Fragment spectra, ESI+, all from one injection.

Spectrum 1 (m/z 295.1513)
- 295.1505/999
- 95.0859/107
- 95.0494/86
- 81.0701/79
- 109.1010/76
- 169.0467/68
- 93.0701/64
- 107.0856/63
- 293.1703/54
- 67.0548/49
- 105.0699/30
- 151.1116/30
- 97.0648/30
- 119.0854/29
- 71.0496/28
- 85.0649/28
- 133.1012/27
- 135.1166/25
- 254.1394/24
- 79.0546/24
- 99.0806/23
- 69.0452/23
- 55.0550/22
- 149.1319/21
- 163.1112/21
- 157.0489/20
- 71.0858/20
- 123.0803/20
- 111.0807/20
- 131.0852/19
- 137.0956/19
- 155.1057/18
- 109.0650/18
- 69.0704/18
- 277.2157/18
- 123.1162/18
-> Low-mass fragments fit 135.1166 C10H15+, 133.1012 C10H13+, 119.0854 C9H11+, 111.0807 C7H11O+, 109.1010 C8H13+, 109.0650 C7H9O+, 107.0856 C8H11+, 105.0699 C8H9+, 99.0806 C6H11O+, 97.0648 C6H9O+, 95.0859 C7H11+, 95.0494 C6H7O+, 93.0701 C7H9+, 85.0649 C5H9O+, 81.0701 C6H9+, 79.0546 C6H7+, 71.0858 C5H11+, 71.0496 C4H7O+, 69.0704 C5H9+, 69.0452 C3H5N2+, 67.0548 C5H7+, 55.0550 C4H7+. No formula scored well. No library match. RT = 13.2 min

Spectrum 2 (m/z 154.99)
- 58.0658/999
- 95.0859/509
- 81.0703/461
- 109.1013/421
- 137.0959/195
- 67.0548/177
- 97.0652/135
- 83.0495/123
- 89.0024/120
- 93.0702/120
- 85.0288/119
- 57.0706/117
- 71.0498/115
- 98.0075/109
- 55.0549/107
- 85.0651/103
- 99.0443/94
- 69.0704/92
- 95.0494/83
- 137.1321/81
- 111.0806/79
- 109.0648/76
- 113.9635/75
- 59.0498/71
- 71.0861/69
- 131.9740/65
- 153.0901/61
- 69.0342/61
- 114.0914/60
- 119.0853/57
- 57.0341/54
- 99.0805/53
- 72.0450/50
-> No formula scored well. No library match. RT = 13.2 min

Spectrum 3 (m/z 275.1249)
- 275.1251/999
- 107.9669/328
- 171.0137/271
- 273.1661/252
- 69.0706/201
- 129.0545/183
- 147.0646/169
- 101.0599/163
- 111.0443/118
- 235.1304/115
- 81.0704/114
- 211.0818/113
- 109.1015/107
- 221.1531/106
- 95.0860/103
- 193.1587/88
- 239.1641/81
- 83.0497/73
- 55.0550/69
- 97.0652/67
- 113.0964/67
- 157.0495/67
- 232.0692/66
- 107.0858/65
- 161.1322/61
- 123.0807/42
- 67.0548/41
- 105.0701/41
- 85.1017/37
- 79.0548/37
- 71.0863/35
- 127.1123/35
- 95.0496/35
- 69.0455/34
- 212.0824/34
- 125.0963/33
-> Low-mass fragments fit 161.1322 C12H17+, 127.1123 C8H15O+, 125.0963 C8H13O+, 123.0807 C8H11O+, 113.0964 C7H13O+, 111.0443 C6H7O2+, 109.1015 C8H13+, 107.0858 C8H11+, 105.0701 C8H9+, 101.0599 C5H9O2+, 97.0652 C6H9O+, 95.0860 C7H11+, 95.0496 C6H7O+, 85.1017 C6H13+, 83.0497 C5H7O+, 81.0704 C6H9+, 79.0548 C6H7+, 71.0863 C5H11+, 69.0706 C5H9+, 69.0455 C3H5N2+, 67.0548 C5H7+, 55.0550 C4H7+. No formula scored well. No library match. RT = 13.3 min

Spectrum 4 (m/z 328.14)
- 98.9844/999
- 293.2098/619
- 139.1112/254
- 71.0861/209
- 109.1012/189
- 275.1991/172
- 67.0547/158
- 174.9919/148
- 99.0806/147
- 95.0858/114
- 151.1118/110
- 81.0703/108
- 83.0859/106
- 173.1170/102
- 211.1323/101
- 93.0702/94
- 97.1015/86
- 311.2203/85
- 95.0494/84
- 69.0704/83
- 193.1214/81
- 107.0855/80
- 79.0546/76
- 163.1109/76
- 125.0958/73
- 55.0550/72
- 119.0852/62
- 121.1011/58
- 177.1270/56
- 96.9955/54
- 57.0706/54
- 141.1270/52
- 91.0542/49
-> Low-mass fragments fit 151.1118 C10H15O+, 121.1011 C9H13+, 119.0852 C9H11+, 109.1012 C8H13+, 107.0855 C8H11+, 99.0806 C6H11O+, 97.1015 C7H13+, 95.0858 C7H11+, 95.0494 C6H7O+, 93.0702 C7H9+, 83.0859 C6H11+, 81.0703 C6H9+, 79.0546 C6H7+, 71.0861 C5H11+, 69.0704 C5H9+, 67.0547 C5H7+, 57.0706 C4H9+, 55.0550 C4H7+. No formula scored well. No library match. RT = 13.2 min

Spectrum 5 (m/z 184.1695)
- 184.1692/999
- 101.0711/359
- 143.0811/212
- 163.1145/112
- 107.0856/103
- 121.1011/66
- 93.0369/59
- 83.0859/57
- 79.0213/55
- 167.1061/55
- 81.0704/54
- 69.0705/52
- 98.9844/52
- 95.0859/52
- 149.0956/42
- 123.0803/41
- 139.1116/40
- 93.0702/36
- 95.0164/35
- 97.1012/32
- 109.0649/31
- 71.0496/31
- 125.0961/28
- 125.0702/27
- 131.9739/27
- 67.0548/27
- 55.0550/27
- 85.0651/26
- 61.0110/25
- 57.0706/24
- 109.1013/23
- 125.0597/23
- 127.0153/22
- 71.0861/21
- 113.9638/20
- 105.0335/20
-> Low-mass fragments fit 125.0961 C8H13O+, 109.1013 C8H13+, 97.1012 C7H13+, 95.0859 C7H11+, 85.0651 C5H9O+, 83.0859 C6H11+, 81.0704 C6H9+, 71.0861 C5H11+, 71.0496 C4H7O+, 69.0705 C5H9+, 67.0548 C5H7+, 57.0706 C4H9+, 55.0550 C4H7+. No formula scored well. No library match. RT = 13.2 min

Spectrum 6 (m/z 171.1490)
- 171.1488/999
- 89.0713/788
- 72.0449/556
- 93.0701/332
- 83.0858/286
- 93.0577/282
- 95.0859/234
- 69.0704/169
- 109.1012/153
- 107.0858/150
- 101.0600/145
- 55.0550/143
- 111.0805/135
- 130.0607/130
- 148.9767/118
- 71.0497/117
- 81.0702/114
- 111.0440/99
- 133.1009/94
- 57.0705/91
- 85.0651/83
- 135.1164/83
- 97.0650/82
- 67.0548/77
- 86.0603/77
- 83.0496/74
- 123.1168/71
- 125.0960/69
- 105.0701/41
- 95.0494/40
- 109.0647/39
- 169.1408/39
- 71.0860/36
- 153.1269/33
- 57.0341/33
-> Low-mass fragments fit 123.1168 C9H15+, 111.0805 C7H11O+, 109.1012 C8H13+, 97.0650 C6H9O+, 95.0859 C7H11+, 89.0713 C3H9N2O+, 86.0603 C4H8NO+, 85.0651 C5H9O+, 83.0858 C6H11+, 83.0496 C5H7O+, 81.0702 C6H9+, 72.0449 C3H6NO+, 71.0497 C4H7O+, 69.0704 C5H9+, 67.0548 C5H7+, 57.0705 C4H9+, 55.0550 C4H7+. No formula scored well. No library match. RT = 13.1 min

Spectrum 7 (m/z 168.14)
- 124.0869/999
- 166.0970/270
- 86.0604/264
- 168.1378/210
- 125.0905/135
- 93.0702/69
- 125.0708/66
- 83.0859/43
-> Low-mass fragments fit 93.0702 C7H9+, 86.0604 C4H8NO+. No formula scored well. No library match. RT = 13.2 min

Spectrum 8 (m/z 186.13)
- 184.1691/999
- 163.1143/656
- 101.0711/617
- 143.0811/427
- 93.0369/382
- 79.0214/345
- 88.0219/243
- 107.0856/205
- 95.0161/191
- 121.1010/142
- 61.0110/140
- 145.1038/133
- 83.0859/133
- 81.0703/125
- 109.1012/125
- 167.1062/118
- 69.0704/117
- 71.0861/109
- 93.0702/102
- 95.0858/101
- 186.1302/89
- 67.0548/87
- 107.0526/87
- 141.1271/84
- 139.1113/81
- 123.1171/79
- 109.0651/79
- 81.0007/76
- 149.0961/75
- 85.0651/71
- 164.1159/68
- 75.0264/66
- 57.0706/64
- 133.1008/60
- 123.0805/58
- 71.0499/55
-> Low-mass fragments fit 123.1171 C9H15+, 109.1012 C8H13+, 95.0858 C7H11+, 93.0702 C7H9+, 83.0859 C6H11+, 81.0703 C6H9+, 71.0861 C5H11+, 69.0704 C5H9+, 67.0548 C5H7+, 57.0706 C4H9+. No formula scored well. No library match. RT = 13.2 min

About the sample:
Species: Streptomyces griseoflavus
Mass spectrometer: Q Exactive
Preparation in this study: LC-purified hormaomycin analysed on a Q Exactive mass spectrometer.
Strain: W384
Material: hormaomycin (LC purified)
Method: Q Exactive
Run type: standard
Project: hormaomycin (Streptomyces griseoflavus W384)
Repository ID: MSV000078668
